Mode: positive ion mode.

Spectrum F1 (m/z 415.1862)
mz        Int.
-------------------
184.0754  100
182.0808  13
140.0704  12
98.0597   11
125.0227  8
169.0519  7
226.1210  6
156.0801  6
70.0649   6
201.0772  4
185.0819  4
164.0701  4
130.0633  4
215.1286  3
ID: By mass alone: 156.0801 C11H10N+, 140.0704 C7H10NO2+, 98.0597 C5H8NO+, 70.0649 C4H8N+. tR 721 s.

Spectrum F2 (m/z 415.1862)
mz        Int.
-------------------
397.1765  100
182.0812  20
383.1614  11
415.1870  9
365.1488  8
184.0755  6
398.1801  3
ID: Likely formula C22H26N2O6 ([M+H]+, ion C22H27N2O6+). tR 719 s.

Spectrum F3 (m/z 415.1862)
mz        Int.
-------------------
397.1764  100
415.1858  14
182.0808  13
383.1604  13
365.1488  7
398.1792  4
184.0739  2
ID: Likely formula C22H26N2O6 ([M+H]+, ion C22H27N2O6+). tR 736 s.

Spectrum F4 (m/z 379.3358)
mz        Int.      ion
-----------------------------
69.0696   100       C5H9+
83.0855   27        C6H11+
57.0695   20        C4H9+
41.0378   18        C3H5+
105.0691  17        C8H9+
81.0698   16        C6H9+
55.0538   15        C4H7+
93.0693   11        C7H9+
145.1011  10        C11H13+
107.0851  9         C8H11+
95.0849   9         C7H11+
143.0856  8         C11H11+
91.0539   8         C7H7+
43.0534   7         C3H7+
ID: The ion is C28H43+. Class: Steroids and steroid derivatives. This scan alone may not settle the call. tR 725 s.
Structure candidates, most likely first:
  Ergosterol, CC(C)C(C)C=CC(C)C1CCC2C3=CC=C4CC(O)CCC4(C)C3CCC21C as [M+H-H2O]+ (0.23)
  CC(C)C(C)C=CC(C)C1CCC2C3C(O)C=C4CC(O)CCC4(C)C3CCC12C as [M+H-2H2O]+ (0.07)
  CC1=C(C=CC2=CCCC3(C)C2CCC3C(C)C=CC(C)C(C)C)CC(O)CC1 as [M+H-H2O]+ (0.04)
  ergosta-7,22-diene-3beta,6beta-diol, CC(C)C(C)C=CC(C)C1CCC2C3=CC(O)C4CC(O)CCC4(C)C3CCC21C as [M+H-2H2O]+ (0.03)
  none of these (0.63)

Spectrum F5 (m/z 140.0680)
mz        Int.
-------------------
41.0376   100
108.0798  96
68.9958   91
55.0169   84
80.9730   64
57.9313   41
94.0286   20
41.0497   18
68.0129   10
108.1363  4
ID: Ion formula probably C5H11NNaO2+. This scan alone may not settle the call. tR 737 s.

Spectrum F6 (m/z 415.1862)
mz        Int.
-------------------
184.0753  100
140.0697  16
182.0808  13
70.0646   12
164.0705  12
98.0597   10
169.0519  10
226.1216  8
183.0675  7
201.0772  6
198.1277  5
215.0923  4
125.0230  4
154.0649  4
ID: Tentative formulas, best first: C22H27N2O6+ (96% of fragment height). If right, neutral C22H26N2O6, [M+H]+. Assuming C22H27N2O6+: fragment formulas: 226.1216 C15H16NO+, 198.1277 C14H16N+, 184.0753 C12H10NO+, 182.0808 C9H12NO3+, 164.0705 C9H10NO2+, 140.0697 C7H10NO2+, 125.0230 C6H5O3+, 98.0597 C5H8NO+, 70.0646 C4H8N+. tR 733 s.

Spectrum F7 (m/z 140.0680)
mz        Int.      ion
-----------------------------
94.0262   100       C3H5NNaO+ loss of C2H6O
71.0129   95        C3H3O2+ loss of C2H8NNa
41.0251   56
108.0815  54
42.0324   28
54.9454   25
121.9564  9
55.0177   8         C3H3O+ loss of C2H8NNaO
42.0450   5
41.0560   3
ID: Likely formula C5H11NO2 ([M+Na]+, ion C5H11NNaO2+). This scan alone may not settle the call. tR 723 s.

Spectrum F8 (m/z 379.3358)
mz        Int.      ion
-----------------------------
69.0693   100       C5H9+
55.0540   28        C4H7+
41.0381   23        C3H5+
57.0696   22        C4H9+
105.0689  18        C8H9+
83.0850   16        C6H11+
131.0854  12        C10H11+
119.0844  12        C9H11+
93.0692   11        C7H9+
91.0540   10        C7H7+
81.0693   10        C6H9+
147.1151  10
79.0536   8         C6H7+
95.0849   8         C7H11+
ID: The ion is C28H43+. Class: Steroids and steroid derivatives. This scan alone may not settle the call. tR 720 s.
Structure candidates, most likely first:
  Ergosterol, CC(C)C(C)C=CC(C)C1CCC2C3=CC=C4CC(O)CCC4(C)C3CCC21C as [M+H-H2O]+ (0.23)
  CC(C)C(C)C=CC(C)C1CCC2C3C(O)C=C4CC(O)CCC4(C)C3CCC12C as [M+H-2H2O]+ (0.07)
  CC1=C(C=CC2=CCCC3(C)C2CCC3C(C)C=CC(C)C(C)C)CC(O)CC1 as [M+H-H2O]+ (0.04)
  ergosta-7,22-diene-3beta,6beta-diol, CC(C)C(C)C=CC(C)C1CCC2C3=CC(O)C4CC(O)CCC4(C)C3CCC21C as [M+H-2H2O]+ (0.03)
  none of these (0.63)

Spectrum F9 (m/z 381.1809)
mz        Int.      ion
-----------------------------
98.0597   100       C5H8NO+
160.0752  70        C10H10NO+
140.0711  37        C7H10NO2+
69.0692   37        C5H9+
125.0241  32
182.0809  31        C9H12NO3+
210.0915  26        C14H12NO+
225.1140  24        C15H15NO+•
164.0704  23        C9H10NO2+
240.1385  20        C16H18NO+
70.0661   18
159.1159  17        C12H15+
136.0795  15
148.0767  12
ID: Ion formula probably C22H25N2O4+. tR 720 s.

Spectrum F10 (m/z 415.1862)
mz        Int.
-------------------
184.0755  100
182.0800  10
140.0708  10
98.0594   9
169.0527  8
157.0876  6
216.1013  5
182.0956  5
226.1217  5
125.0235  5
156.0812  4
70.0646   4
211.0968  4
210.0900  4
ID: Tentative formulas, best first: C22H27N2O6+ (91% of fragment height). If right, neutral C22H26N2O6, [M+H]+. Assuming C22H27N2O6+: peaks explained: 226.1217 C15H16NO+, 216.1013 C13H14NO2+, 211.0968 C11H15O4+, 184.0755 C12H10NO+, 182.0956 C13H12N+, 182.0800 C9H12NO3+, 156.0812 C11H10N+, 140.0708 C7H10NO2+, 125.0235 C6H5O3+, 98.0594 C5H8NO+, 70.0646 C4H8N+. tR 725 s.

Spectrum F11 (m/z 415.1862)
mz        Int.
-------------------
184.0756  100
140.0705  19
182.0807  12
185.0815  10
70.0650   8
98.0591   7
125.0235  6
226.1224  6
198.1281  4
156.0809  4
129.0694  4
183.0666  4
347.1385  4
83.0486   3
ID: By mass alone: 140.0705 C7H10NO2+, 125.0235 C6H5O3+, 70.0650 C4H8N+. tR 732 s.

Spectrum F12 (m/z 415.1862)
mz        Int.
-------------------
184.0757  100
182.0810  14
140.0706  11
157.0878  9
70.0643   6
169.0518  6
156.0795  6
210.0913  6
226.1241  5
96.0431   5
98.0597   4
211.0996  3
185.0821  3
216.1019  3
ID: By mass alone: 140.0706 C7H10NO2+, 70.0643 C4H8N+. tR 730 s.

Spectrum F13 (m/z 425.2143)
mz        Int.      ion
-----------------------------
67.0519   100
57.0690   92        C4H9+
202.0820  55
309.1336  55
226.0435  47
81.0698   40        C6H9+
173.0954  37        C12H13O+
68.9969   31        C3HO2+
318.2379  23
189.2166  16
327.3772  12
69.0065   7
67.0946   5
81.0920   2
ID: Ion formula probably C20H34NaO8+. tR 739 s.

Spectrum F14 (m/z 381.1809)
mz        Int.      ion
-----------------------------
182.0807  100       C9H12NO3+
349.1554  61
240.1382  34        C16H18NO+
381.1817  28        C22H25N2O4+ precursor
307.1435  13        C19H19N2O2+ loss of C3H6O2
366.1587  13
160.0750  12        C10H10NO+
140.0703  5         C7H10NO2+
70.0657   4         C4H8N+
222.1116  4
241.1393  3
339.1680  3
212.1065  3
98.0589   3
ID: Likely formula C22H24N2O4 ([M+H]+, ion C22H25N2O4+). tR 716 s.

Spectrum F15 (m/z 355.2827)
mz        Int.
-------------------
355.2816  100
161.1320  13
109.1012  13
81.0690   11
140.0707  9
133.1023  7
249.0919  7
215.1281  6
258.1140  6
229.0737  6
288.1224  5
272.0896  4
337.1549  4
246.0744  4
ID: The ion is C21H39O4+. This scan alone may not settle the call. tR 738 s.

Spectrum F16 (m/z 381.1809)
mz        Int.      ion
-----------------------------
160.0757  100       C10H10NO+
98.0594   51        C5H8NO+
140.0701  49        C7H10NO2+
70.0648   42        C4H8N+
225.1143  36        C15H15NO+•
182.0801  33        C9H12NO3+
240.1374  29        C16H18NO+
125.0227  24        C6H5O3+
210.0908  18        C14H12NO+
69.0689   14        C5H9+
164.0698  14        C9H10NO2+
72.0803   12        C4H10N+
206.0800  10        C11H12NO3+
184.0752  8         C12H10NO+
ID: Likely formula C22H24N2O4 ([M+H]+, ion C22H25N2O4+). tR 716 s.

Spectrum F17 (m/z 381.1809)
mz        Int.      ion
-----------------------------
381.1816  100       C22H25N2O4+ precursor
349.1552  28
182.0807  26        C9H12NO3+
240.1378  4         C16H18NO+
69.0690   3         C5H9+
215.1723  3
58.0731   2
366.1566  2
134.1042  2
70.0725   2
126.1351  2
174.1347  2
349.2460  2
296.2578  2
ID: The ion is C22H25N2O4+. tR 719 s.

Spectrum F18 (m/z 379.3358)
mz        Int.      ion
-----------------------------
69.0696   100       C5H9+
83.0855   26        C6H11+
57.0692   24        C4H9+
81.0705   22        C6H9+
41.0381   17        C3H5+
43.0532   16        C3H7+
95.0855   16        C7H11+
71.0840   13
79.0541   12        C6H7+
135.1155  11        C10H15+
147.1159  10        C11H15+
77.0380   8         C6H5+
123.1157  8         C9H15+
157.0998  7         C12H13+
ID: The ion is C28H43+. This scan alone may not settle the call. tR 728 s.
Structure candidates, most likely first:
  Ergosterol, CC(C)C(C)C=CC(C)C1CCC2C3=CC=C4CC(O)CCC4(C)C3CCC21C as [M+H-H2O]+ (0.23)
  CC(C)C(C)C=CC(C)C1CCC2C3C(O)C=C4CC(O)CCC4(C)C3CCC12C as [M+H-2H2O]+ (0.07)
  CC1=C(C=CC2=CCCC3(C)C2CCC3C(C)C=CC(C)C(C)C)CC(O)CC1 as [M+H-H2O]+ (0.04)
  ergosta-7,22-diene-3beta,6beta-diol, CC(C)C(C)C=CC(C)C1CCC2C3=CC(O)C4CC(O)CCC4(C)C3CCC21C as [M+H-2H2O]+ (0.03)
  none of these (0.63)

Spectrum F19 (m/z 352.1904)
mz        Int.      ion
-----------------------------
199.0621  100       C12H9NO2+•
216.0647  81        C12H10NO3+
212.0698  50        C13H10NO2+
117.0578  40        C8H7N+•
226.0858  39        C14H12NO2+
171.0673  35        C11H9NO+•
95.0858   34        C7H11+
198.0535  29        C12H8NO2+
224.0692  29        C14H10NO2+
219.1064  28
197.0853  23
180.0806  23        C13H10N+
200.1054  19
130.0660  18
ID: Ion formula probably C22H26NO3+. tR 738 s.

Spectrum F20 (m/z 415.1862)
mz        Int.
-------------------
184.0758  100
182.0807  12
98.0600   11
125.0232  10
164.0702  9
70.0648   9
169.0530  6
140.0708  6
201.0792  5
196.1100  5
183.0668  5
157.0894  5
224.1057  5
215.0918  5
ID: By mass alone: 140.0708 C7H10NO2+, 125.0232 C6H5O3+, 98.0600 C5H8NO+, 70.0648 C4H8N+. tR 735 s.

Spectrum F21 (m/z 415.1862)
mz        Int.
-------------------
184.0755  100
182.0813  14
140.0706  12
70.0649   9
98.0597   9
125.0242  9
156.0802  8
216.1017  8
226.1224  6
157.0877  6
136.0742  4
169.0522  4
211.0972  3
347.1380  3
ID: By mass alone: 156.0802 C11H10N+, 140.0706 C7H10NO2+, 98.0597 C5H8NO+, 70.0649 C4H8N+. tR 727 s.

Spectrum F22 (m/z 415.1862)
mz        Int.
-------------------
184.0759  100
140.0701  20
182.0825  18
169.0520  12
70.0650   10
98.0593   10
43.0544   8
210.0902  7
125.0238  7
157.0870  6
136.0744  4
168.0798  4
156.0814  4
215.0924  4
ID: By mass alone: 140.0701 C7H10NO2+, 70.0650 C4H8N+, 43.0544 C3H7+. tR 724 s.

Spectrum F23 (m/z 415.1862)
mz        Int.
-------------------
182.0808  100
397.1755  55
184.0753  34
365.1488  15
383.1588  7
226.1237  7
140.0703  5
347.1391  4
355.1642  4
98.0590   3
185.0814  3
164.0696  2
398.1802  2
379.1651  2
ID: Neutral losses: H2O to 397.1755. Tentative formulas, best first: C17H32N2NaO6S+ (95% of fragment height). tR 725 s.

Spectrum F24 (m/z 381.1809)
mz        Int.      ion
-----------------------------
240.1381  100       C16H18NO+
140.0706  95        C7H10NO2+
125.0238  90        C6H5O3+
70.0722   85
164.0707  80        C9H10NO2+
69.0689   74        C5H9+
160.0760  74        C10H10NO+
98.0604   73        C5H8NO+
182.0952  66        C13H12N+
182.0803  64        C9H12NO3+
91.0541   60        C7H7+
84.0882   54
55.0538   45        C4H7+
43.0165   40
ID: Ion formula probably C22H25N2O4+. tR 723 s.
Structure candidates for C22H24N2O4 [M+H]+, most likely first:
  O=C1CCc2ccc(OCCCCOc3ccc4c(c3)NC(=O)CC4)cc2N1 (0.19)
  none of these (0.81)

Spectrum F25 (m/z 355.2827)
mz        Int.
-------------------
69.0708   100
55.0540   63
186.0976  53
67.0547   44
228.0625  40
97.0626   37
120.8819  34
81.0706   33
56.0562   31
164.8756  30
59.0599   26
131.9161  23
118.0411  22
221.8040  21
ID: The ion is C21H39O4+. This scan alone may not settle the call. Much of the strong signal is not assigned to this ion. tR 738 s.

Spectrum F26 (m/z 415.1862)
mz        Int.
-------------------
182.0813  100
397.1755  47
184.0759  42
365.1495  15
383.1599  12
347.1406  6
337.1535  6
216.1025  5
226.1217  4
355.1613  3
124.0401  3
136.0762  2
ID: Neutral losses: H2O to 397.1755, CH4O to 383.1599. tR 724 s.

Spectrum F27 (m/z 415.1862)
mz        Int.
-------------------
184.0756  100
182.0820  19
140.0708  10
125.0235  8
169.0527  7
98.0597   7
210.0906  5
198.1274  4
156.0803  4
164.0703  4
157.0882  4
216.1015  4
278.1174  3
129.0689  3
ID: By mass alone: 140.0708 C7H10NO2+, 125.0235 C6H5O3+, 98.0597 C5H8NO+. tR 722 s.

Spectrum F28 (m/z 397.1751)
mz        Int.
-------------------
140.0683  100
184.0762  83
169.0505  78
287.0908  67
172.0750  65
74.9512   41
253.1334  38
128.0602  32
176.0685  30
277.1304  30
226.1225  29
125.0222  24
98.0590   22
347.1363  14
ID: By mass alone: 169.0505 C9H5N4+. tR 727 s.

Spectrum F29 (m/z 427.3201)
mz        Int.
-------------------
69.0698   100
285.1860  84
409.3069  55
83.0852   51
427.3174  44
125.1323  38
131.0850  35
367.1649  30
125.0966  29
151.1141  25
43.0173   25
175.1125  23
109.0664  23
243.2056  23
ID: The ion is C28H43O3+. tR 731 s.

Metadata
Organism: Aspergillus section Flavi
Instrument: Agilent Quadrupole Time-of-Flight LC/MS
Sample metadata: time: 7 days; extract: isopropanol:ethyl acetate (1:3) with 1% formic acid; medium: Czapek yeast agar (CYA); material: agar culture plugs
Study: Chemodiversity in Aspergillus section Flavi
